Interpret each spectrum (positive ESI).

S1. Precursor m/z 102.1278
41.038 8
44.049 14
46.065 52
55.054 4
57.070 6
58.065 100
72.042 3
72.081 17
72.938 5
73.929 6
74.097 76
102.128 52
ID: Likely Triethylamine, CCN(CC)CC (C6H15N, [M+H]+).
Structure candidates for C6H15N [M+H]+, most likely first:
Triethylamine, CCN(CC)CC: 0.80
other: 0.20
Peaks:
41.038 C3H5+ (loss of C3H11N)
44.049 C2H6N+ (loss of C4H10)
46.065 C2H8N+ (loss of C4H8)
55.054 C4H7+ (loss of C2H9N)
57.070 C4H9+ (loss of C2H7N)
58.065 C3H8N+ (loss of C3H8)
72.081 C4H10N+ (loss of C2H6)
74.097 C4H12N+ (loss of C2H4)
102.128 C6H16N+ precursor

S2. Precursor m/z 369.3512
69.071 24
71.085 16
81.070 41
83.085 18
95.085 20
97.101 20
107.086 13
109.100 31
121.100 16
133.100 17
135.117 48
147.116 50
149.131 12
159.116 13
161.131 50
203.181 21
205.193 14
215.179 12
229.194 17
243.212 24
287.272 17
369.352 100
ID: [M+H-2H2O]+ of C27H48O2; a weak lead is 5-beta-cholestan-3-beta,6-beta-diol, CC(C)CCCC(C)C1CCC2C3CC(O)C4CC(O)CCC4(C)C3CCC12C or something close to it. Likely class: Steroids and steroid derivatives.
Structure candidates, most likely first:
Cholesterol, CC(C)CCCC(C)C1CCC2C3CC=C4CC(O)CCC4(C)C3CCC12C as [M+H-H2O]+: 0.30
5-beta-cholestan-3-beta,6-beta-diol, CC(C)CCCC(C)C1CCC2C3CC(O)C4CC(O)CCC4(C)C3CCC12C as [M+H-2H2O]+: 0.05
other: 0.65
Peaks:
71.085 C5H11+
81.070 C6H9+
83.085 C6H11+
95.085 C7H11+
97.101 C7H13+
107.086 C8H11+
109.100 C8H13+
121.100 C9H13+
133.100 C10H13+
135.117 C10H15+
147.116 C11H15+
149.131 C11H17+
159.116 C12H15+
215.179 C16H23+ (loss of C11H22)
229.194 C17H25+ (loss of C10H20)
287.272 C21H35+ (loss of C6H10)
369.352 C27H45+ precursor

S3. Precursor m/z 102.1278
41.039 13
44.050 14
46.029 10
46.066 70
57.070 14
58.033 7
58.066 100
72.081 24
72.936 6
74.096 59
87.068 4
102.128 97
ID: Likely Triethylamine, CCN(CC)CC (C6H15N, [M+H]+).
Structure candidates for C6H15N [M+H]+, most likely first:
Triethylamine, CCN(CC)CC: 0.80
other: 0.20
Peaks:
41.039 C3H5+ (loss of C3H11N)
44.050 C2H6N+ (loss of C4H10)
46.066 C2H8N+ (loss of C4H8)
57.070 C4H9+ (loss of C2H7N)
58.066 C3H8N+ (loss of C3H8)
72.081 C4H10N+ (loss of C2H6)
74.096 C4H12N+ (loss of C2H4)
102.128 C6H16N+ precursor

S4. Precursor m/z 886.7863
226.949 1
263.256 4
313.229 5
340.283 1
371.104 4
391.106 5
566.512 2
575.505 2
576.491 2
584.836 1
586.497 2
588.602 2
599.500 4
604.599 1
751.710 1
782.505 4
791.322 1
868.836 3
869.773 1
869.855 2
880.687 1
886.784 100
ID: Tentative composition C56H104NO6+.

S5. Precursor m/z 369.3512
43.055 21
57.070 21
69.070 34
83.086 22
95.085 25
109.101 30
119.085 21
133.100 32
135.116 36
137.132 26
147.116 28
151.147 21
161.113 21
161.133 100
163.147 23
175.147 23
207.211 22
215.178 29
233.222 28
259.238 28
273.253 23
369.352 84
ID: The ion is C27H45+.
Structure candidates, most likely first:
Cholesterol, CC(C)CCCC(C)C1CCC2C3CC=C4CC(O)CCC4(C)C3CCC12C as [M+H-H2O]+: 0.19
CC(C)CCCC(C)C1CCC2C3C=CC4=CCCCC4(C)C3CCC12C as [M+H]+: 0.10
5alpha-cholest-7-en-3beta-ol, CC(C)CCCC(C)C1CCC2C3=CCC4CC(O)CCC4(C)C3CCC21C as [M+H-H2O]+: 0.06
other: 0.65
Peaks:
57.070 C4H9+
69.070 C5H9+
83.086 C6H11+
95.085 C7H11+
109.101 C8H13+
119.085 C9H11+
133.100 C10H13+
135.116 C10H15+
137.132 C10H17+
147.116 C11H15+
151.147 C11H19+
163.147 C12H19+
175.147 C13H19+ (loss of C14H26)
207.211 C15H27+ (loss of C12H18)
369.352 C27H45+ precursor

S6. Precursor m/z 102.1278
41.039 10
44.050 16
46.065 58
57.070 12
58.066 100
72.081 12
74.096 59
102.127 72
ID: Likely Triethylamine, CCN(CC)CC (C6H15N, [M+H]+). Likely class: Organonitrogen compounds.
Structure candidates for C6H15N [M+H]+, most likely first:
Triethylamine, CCN(CC)CC: 0.80
other: 0.20
Peaks:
41.039 C3H5+ (loss of C3H11N)
44.050 C2H6N+ (loss of C4H10)
46.065 C2H8N+ (loss of C4H8)
57.070 C4H9+ (loss of C2H7N)
58.066 C3H8N+ (loss of C3H8)
72.081 C4H10N+ (loss of C2H6)
74.096 C4H12N+ (loss of C2H4)
102.127 C6H16N+ precursor

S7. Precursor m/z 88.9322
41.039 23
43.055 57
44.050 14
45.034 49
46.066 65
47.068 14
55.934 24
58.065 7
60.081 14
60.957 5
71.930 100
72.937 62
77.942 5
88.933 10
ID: Probably not a sample metabolite as such: iron adduct ion, FeHO2+.

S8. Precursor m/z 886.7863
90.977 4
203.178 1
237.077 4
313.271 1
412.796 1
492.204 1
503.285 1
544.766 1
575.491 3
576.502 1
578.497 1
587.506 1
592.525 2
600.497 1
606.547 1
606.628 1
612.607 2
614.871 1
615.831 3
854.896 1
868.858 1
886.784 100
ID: Tentative composition C56H104NO6+.

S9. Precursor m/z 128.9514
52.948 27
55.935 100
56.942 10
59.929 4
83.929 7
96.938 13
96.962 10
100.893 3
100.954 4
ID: Likely inorganic or metal-containing ion.

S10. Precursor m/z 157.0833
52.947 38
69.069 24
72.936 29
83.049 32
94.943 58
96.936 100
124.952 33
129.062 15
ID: Fragments with one fitting formula: 83.049 C5H7O+. No confident formula. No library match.

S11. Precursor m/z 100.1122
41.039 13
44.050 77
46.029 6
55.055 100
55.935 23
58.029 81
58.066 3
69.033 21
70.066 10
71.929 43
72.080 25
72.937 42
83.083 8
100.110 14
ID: Ion C6H14N+, likely [M+H]+ of C6H13N; structure open.

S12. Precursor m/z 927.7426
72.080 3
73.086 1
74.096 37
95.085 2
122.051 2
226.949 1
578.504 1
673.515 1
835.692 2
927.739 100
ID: Fragments with one fitting formula: 95.085 C7H11+, 74.096 C4H12N+, 72.080 C4H10N+. No confident formula. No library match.

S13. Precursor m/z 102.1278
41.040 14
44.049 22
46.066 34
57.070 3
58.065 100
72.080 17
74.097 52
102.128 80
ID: Likely Triethylamine, CCN(CC)CC (C6H15N, [M+H]+).
Structure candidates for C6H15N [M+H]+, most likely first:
Triethylamine, CCN(CC)CC: 0.80
other: 0.20
Peaks:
44.049 C2H6N+ (loss of C4H10)
46.066 C2H8N+ (loss of C4H8)
58.065 C3H8N+ (loss of C3H8)
72.080 C4H10N+ (loss of C2H6)
74.097 C4H12N+ (loss of C2H4)
102.128 C6H16N+ precursor

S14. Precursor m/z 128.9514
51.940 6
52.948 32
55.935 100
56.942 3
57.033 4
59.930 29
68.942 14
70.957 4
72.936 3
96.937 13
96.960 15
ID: Likely inorganic or metal-containing ion.

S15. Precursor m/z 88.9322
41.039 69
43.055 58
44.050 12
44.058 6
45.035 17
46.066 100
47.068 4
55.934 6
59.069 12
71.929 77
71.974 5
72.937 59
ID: Probably not a sample metabolite as such: iron adduct ion, FeHO2+.

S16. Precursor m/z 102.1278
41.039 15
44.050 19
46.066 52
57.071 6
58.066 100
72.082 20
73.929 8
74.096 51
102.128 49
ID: Likely Triethylamine, CCN(CC)CC (C6H15N, [M+H]+).
Structure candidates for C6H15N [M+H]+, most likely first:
Triethylamine, CCN(CC)CC: 0.80
other: 0.20
Peaks:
41.039 C3H5+ (loss of C3H11N)
44.050 C2H6N+ (loss of C4H10)
46.066 C2H8N+ (loss of C4H8)
57.071 C4H9+ (loss of C2H7N)
58.066 C3H8N+ (loss of C3H8)
72.082 C4H10N+ (loss of C2H6)
74.096 C4H12N+ (loss of C2H4)
102.128 C6H16N+ precursor

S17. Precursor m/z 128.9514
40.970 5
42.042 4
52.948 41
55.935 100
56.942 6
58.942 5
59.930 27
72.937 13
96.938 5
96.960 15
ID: Likely inorganic or metal-containing ion.

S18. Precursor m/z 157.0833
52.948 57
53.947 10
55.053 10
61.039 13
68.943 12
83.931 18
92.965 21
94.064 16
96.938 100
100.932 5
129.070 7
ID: Likely inorganic or metal-containing ion.

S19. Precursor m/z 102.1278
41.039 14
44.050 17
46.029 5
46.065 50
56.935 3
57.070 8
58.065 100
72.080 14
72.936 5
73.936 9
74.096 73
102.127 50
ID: Likely Triethylamine, CCN(CC)CC (C6H15N, [M+H]+).
Structure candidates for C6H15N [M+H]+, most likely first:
Triethylamine, CCN(CC)CC: 0.80
other: 0.20
Peaks:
41.039 C3H5+ (loss of C3H11N)
44.050 C2H6N+ (loss of C4H10)
46.065 C2H8N+ (loss of C4H8)
57.070 C4H9+ (loss of C2H7N)
58.065 C3H8N+ (loss of C3H8)
72.080 C4H10N+ (loss of C2H6)
74.096 C4H12N+ (loss of C2H4)
102.127 C6H16N+ precursor

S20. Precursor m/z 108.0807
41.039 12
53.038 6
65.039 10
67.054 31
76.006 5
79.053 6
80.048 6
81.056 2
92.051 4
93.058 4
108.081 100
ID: Tentative composition C7H10N+. The call may need more than this one scan.
Peaks:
41.039 C3H5+ (loss of C4H5N)
53.038 C4H5+ (loss of C3H5N)
65.039 C5H5+ (loss of C2H5N)
67.054 C5H7+ (loss of C2H3N)
108.081 C7H10N+ precursor

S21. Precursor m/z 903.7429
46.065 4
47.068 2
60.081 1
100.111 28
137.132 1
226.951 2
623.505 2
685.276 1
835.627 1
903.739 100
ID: Fragments with one fitting formula: 100.111 C6H14N+, 46.065 C2H8N+. No confident formula. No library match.

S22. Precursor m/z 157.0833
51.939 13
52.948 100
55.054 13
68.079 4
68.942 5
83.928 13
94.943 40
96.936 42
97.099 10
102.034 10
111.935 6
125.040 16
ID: Likely inorganic or metal-containing ion.

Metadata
Organism or sample type: Homo sapiens
Mass spectrometer: 6545 Q-TOF LC/MS
Study: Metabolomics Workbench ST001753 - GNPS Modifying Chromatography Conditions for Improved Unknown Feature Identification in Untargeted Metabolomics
Tags: GNPS
